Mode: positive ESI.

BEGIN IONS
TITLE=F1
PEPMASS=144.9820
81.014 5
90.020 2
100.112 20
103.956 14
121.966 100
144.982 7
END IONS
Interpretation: Reads as inorganic or metal-containing ion. This scan alone may not settle the call. Estimated probability 0.78. It comes off at 5.1 min.

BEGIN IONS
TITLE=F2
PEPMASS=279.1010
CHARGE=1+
81.070 55 C6H9+ loss of C12H6O3
83.086 4
93.070 5 C7H9+ loss of C11H6O3
95.086 57
107.086 6
109.101 21
121.101 6
123.117 15
131.086 3
135.117 6
137.132 10
149.023 7 C8H5O3+ loss of C10H10
149.132 4
151.148 4
159.117 4
167.086 47 C13H11+ loss of C5H4O3
173.133 7
178.078 6
179.085 9 C14H11+ loss of C4H4O3
195.080 48 C14H11O+ loss of C4H4O2
205.064 5
209.154 3
223.075 100 C15H11O2+ loss of C3H4O
233.060 19 C16H9O2+ loss of C2H6O
235.116 7
243.211 3
251.070 63 C16H11O3+ loss of C2H4
261.221 3
END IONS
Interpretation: C18H15O3+; most likely C18H14O3 as [M+H]+. No structure assigned. Estimated probability 0.82. It comes off at 5.1 min.
Candidates for C18H14O3 [M+H]+, with the chance of each: 35% 2-ethoxy-3-phenylnaphthalene-1,4-dione, CCOC1=C(c2ccccc2)C(=O)c2ccccc2C1=O; 5% 2-ethoxy-6-phenylnaphthalene-1,4-dione, CCOC1=CC(=O)c2cc(-c3ccccc3)ccc2C1=O; 60% other

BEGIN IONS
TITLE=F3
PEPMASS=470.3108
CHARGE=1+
83.049 11 C5H7O+
101.060 4
107.049 9 C7H7O+
127.075 3
149.060 11 C9H9O2+
163.112 14 C11H15O+
175.097 100 C8H15O4+
205.122 2
219.175 18 C15H23O+
267.122 33 C14H19O5+
323.149 58
323.186 19 C18H27O5+ loss of C7H17NO2
341.160 10 C17H25O7+ loss of C8H19N
379.211 33
397.222 2
END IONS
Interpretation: C25H44NO7+; most likely C25H40O7 as [M+NH4]+. No structure assigned. Estimated probability 0.84. It comes off at 5.0 min.
Candidates for C25H40O7 [M+NH4]+, with the chance of each: 20% CCC(=O)OCC(CO)(CO)COC(=O)CCc1cc(C(C)(C)C)c(O)c(C(C)(C)C)c1 (in silico); 80% other

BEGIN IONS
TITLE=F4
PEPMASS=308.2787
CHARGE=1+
83.086 2
85.101 25 C6H13+
89.060 100
90.055 9
107.070 7 C4H11O3+
133.086 28
141.164 2
151.097 79 C6H15O4+ loss of C10H23N
229.216 3
291.253 29 C16H35O4+ loss of NH3
END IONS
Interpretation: Tentatively 2-[2-(2-decoxyethoxy)ethoxy]ethanol, CCCCCCCCCCOCCOCCOCCO or a related isomer (C16H34O4, [M+NH4]+). Estimated probability 0.56. It comes off at 5.1 min.
Candidates for C16H34O4 [M+NH4]+, with the chance of each: 56% 2-[2-(2-decoxyethoxy)ethoxy]ethanol, CCCCCCCCCCOCCOCCOCCO; 11% 2-[2-[2-(8-methylnonoxy)ethoxy]ethoxy]ethanol, CC(C)CCCCCCCOCCOCCOCCO; 33% other

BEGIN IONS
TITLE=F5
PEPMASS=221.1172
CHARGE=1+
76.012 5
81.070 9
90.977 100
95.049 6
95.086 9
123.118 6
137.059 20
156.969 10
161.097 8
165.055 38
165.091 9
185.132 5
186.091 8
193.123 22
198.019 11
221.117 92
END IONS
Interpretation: Ion formula C13H17O3+; adduct and structure open. It comes off at 5.0 min.

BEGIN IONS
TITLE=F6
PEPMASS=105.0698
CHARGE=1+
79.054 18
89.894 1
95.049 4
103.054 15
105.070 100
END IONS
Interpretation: Ion formula C8H9+; adduct and structure open. It comes off at 5.0 min.

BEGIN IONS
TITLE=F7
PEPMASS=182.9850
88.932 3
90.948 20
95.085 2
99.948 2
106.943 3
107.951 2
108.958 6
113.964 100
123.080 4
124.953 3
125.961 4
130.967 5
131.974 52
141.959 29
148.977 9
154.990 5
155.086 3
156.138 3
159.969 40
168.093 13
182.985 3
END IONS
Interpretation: Reads as inorganic or metal-containing ion. Estimated probability 0.80. It comes off at 5.0 min.

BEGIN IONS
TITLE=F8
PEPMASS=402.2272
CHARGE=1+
116.053 2
133.065 100 C9H9O+
251.128 15 C14H19O4+ loss of C9H13NO
262.008 2
263.011 2
361.054 12
END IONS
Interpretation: C23H32NO5+; most likely C23H28O5 as [M+NH4]+. No structure assigned. This scan alone may not settle the call. Estimated probability 0.93. It comes off at 5.1 min.
Candidates for C23H28O5 [M+NH4]+, with the chance of each: 18% C=C(C)C(=O)OCCOc1ccc(C(C)(C)c2ccc(OCCO)cc2)cc1 (in silico); 82% other

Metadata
Organism: Homo sapiens
Acquired on: Q Exactive
Preparation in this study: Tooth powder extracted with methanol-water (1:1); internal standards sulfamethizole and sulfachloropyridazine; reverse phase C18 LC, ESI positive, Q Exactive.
Sample: method: C18 reverse phase, ESI positive, Q Exactive; extract: methanol-water (1:1); material: tooth powder; clinical group: no disease reported
Title: phase2 1000 teeth
Accession: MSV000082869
